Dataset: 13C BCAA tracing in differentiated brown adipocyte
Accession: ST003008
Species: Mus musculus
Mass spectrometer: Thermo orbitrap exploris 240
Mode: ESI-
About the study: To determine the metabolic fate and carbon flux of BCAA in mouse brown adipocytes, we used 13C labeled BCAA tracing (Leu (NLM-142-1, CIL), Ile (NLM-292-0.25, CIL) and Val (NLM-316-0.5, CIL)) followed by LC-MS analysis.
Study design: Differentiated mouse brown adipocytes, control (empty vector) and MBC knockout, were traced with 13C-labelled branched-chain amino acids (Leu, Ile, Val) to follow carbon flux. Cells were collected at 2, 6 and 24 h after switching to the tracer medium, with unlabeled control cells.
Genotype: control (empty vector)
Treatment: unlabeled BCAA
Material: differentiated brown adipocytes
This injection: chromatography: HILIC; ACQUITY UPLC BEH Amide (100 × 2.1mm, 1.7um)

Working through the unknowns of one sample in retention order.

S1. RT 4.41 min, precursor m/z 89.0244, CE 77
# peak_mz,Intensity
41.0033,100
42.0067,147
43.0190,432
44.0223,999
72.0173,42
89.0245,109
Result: Ion formula C3H5O3-; adduct and structure open. Some main peaks are unassigned, so the spectrum may be mixed.

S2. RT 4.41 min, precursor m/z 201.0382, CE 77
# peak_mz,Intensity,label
89.0245,999,C3H5O3-
Result: Likely formula C6H12O6 ([M+Na-2H]-, ion C6H10NaO6-). Another ion of the same compound would help confirm this.

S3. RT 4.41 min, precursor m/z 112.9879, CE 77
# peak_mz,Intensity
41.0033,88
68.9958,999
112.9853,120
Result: Likely formula C4H2O4 ([M-H]-, ion C4HO4-).

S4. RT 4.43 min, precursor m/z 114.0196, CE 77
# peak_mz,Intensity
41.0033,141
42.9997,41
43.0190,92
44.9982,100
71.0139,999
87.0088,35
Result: Losses from the precursor: HNCO to 71.0139. By mass alone: 71.0139 C3H3O2-, 43.0190 C2H3O-, 41.0033 C2HO-. Formula: undetermined. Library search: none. The spectrum may be mixed.

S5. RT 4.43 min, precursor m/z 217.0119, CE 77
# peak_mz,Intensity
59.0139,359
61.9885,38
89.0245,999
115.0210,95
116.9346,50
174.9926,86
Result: Formula candidates: C4H10O8P-, score 0.69. Top candidate: [M-H]- of C4H11O8P. Assuming C4H10O8P-: fragment formulas: 89.0245 C3H5O3-, 59.0139 C2H3O2-. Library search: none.

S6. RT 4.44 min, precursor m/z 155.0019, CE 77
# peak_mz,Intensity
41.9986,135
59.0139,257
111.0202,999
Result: Ion formula probably C3H7O5S-. This scan alone may not settle the call. Some main peaks are unassigned, so the spectrum may be mixed.

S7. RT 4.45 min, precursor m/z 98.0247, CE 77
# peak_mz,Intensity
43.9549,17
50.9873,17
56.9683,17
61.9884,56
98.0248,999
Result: Ion formula probably C4H4NO2-.

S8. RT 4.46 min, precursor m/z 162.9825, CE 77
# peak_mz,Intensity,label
61.9884,189,
68.0255,40,
89.0243,81,
118.9927,999,C2F5-
Result: Ion formula probably C3F5O2-.

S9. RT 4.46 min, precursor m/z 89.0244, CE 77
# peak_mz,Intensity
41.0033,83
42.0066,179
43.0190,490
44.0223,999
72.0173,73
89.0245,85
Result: Ion formula C3H5O3-; adduct and structure open. Some main peaks are unassigned, so the spectrum may be mixed.

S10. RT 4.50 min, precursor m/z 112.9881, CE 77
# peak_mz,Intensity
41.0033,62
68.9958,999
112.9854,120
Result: Likely formula C4H2O4 ([M-H]-, ion C4HO4-).

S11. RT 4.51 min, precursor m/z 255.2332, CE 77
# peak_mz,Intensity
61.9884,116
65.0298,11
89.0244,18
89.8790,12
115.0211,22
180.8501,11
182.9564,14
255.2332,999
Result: Ion formula C16H31O2-; adduct and structure open. This scan alone may not settle the call.

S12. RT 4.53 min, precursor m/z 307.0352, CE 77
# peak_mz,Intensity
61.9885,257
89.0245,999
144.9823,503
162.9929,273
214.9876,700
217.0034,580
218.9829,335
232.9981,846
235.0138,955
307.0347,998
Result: Losses from the precursor: C6H10O5 to 144.9823. Formula candidates: C7H17O9P2-, score 0.87. Assuming C7H17O9P2-: fragments: 235.0138 C4H13O7P2-, 232.9981 C4H11O7P2-, 218.9829 C3H9O7P2-, 217.0034 C4H11O6P2-, 214.9876 C4H9O6P2-, 162.9929 CH9O5P2-, 144.9823 CH7O4P2-, 89.0245 C3H5O3-. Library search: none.

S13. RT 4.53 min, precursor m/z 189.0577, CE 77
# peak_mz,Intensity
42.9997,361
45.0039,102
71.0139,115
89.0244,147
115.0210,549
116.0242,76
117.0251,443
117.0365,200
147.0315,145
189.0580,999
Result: Losses from the precursor: C6H10O4 to 42.9997. By mass alone: 89.0244 C3H5O3-, 71.0139 C3H3O2-. Often a marker: 89.0244 (lactate); isomers are possible. Formula: undetermined. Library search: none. The spectrum may be mixed.

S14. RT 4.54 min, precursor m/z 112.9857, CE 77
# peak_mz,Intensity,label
40.0193,32,
41.0033,64,
68.9958,999,CF3-
112.9853,146,C2F3O2- (precursor)
Result: [M-H]- of C2HF3O2, probably Trifluoroacetic acid, O=C(O)C(F)(F)F. Class: Carboxylic acids and derivatives. This scan alone may not settle the call.
Chance of each structure for C2HF3O2 [M-H]-: Trifluoroacetic acid, O=C(O)C(F)(F)F (0.78); something else (0.22)

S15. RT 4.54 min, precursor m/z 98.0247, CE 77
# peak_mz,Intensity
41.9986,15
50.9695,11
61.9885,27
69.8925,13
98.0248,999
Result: Ion formula C4H4NO2-; adduct and structure open.

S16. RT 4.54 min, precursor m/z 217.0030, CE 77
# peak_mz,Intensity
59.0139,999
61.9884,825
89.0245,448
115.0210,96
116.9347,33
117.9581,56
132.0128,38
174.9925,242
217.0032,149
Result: Losses from the precursor: C2H2O to 174.9925. By mass alone: 89.0245 C3H5O3-, 59.0139 C2H3O2-. Often a marker: 89.0245 (lactate); isomers are possible. Formula: undetermined. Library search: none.

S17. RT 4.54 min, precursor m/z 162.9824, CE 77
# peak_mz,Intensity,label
61.9884,278,
68.0255,48,
89.0246,50,
118.9927,999,C2F5-
135.9453,36,
Result: Ion formula probably C3F5O2-.

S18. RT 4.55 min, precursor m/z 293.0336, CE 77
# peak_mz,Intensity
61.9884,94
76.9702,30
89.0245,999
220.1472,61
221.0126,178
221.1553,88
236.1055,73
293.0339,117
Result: By mass alone: 89.0245 C3H5O3-. Often a marker: 89.0245 (lactate); isomers are possible. Formula candidates: C10H13O8S-, score 0.33; C13H10ClN2O4-, score 0.12. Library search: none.

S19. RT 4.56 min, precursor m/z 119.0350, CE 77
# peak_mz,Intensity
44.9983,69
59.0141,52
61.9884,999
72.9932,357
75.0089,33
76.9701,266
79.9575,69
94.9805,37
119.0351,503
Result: Ion formula C4H7O4-; adduct and structure open.

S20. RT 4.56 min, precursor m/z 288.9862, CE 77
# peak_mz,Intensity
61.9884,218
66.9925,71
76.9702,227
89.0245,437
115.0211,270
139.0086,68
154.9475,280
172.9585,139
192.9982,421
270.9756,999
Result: Losses from the precursor: H2O to 270.9756. By mass alone: 89.0245 C3H5O3-. Often a marker: 89.0245 (lactate); isomers are possible. Formula: undetermined. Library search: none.

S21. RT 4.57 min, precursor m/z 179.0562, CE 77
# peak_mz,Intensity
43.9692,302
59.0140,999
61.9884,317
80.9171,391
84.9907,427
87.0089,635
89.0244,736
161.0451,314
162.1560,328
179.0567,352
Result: Ion formula C6H11O6-; adduct and structure open.

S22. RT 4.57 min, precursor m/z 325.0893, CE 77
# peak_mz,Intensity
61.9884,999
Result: Formula candidates: C11H21N2O5S2-, score 0.37; C10H17N2O10-, score 0.20. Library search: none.

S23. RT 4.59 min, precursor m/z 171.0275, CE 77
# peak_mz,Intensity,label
43.0190,38,
89.0245,999,C3H5O3-
Result: Likely formula C4H8O3 ([M-H+HCOONa]-, ion C5H8NaO5-). Another ion of the same compound would help confirm this.

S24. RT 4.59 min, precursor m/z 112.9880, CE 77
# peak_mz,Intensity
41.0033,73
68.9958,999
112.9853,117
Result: Likely formula C4H2O4 ([M-H]-, ion C4HO4-).

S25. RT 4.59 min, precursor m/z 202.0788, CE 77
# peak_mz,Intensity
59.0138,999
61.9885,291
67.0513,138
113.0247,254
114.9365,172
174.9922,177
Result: Formula: undetermined. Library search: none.

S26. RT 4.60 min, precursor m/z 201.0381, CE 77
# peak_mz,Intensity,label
59.0139,261,C2H3O2-
61.9884,85,
89.0245,999,C3H5O3-
115.0209,203,
135.9455,31,
Result: Likely formula C6H12O6 ([M+Na-2H]-, ion C6H10NaO6-). Another ion of the same compound would help confirm this.

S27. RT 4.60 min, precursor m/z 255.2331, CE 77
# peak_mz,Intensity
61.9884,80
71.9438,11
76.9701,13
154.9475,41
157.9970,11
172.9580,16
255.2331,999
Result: Ion formula C16H31O2-; adduct and structure open.

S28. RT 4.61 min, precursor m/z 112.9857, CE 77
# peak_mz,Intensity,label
40.0193,31,
41.0033,69,
68.9958,999,CF3-
112.9853,145,C2F3O2- (precursor)
Result: [M-H]- of C2HF3O2, probably Trifluoroacetic acid, O=C(O)C(F)(F)F. Class: Carboxylic acids and derivatives.
Chance of each structure for C2HF3O2 [M-H]-: Trifluoroacetic acid, O=C(O)C(F)(F)F (0.82); something else (0.18)

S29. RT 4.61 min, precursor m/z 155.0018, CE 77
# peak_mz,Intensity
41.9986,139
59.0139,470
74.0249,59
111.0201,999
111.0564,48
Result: Ion formula probably C3H7O5S-. This scan alone may not settle the call. Some main peaks are unassigned, so the spectrum may be mixed.

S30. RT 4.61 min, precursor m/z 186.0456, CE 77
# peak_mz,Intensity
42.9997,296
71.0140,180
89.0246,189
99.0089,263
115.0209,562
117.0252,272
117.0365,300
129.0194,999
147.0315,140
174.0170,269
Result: Formula: undetermined. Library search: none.
